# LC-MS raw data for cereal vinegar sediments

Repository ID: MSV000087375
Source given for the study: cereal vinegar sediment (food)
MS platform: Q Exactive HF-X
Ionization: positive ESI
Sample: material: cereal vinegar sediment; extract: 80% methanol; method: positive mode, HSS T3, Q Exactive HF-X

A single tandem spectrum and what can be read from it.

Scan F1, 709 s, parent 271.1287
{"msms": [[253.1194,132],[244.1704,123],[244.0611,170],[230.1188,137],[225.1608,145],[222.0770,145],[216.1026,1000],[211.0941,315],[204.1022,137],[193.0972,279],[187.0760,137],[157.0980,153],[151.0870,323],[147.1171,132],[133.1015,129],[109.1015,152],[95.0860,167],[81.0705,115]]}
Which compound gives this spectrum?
Mass differences fit H2O to 253.1194. Fragments with one fitting formula: 157.0980 C7H13N2O2+, 151.0870 C8H11N2O+, 147.1171 C11H15+, 133.1015 C10H13+, 109.1015 C8H13+, 95.0860 C7H11+, 81.0705 C6H9+.
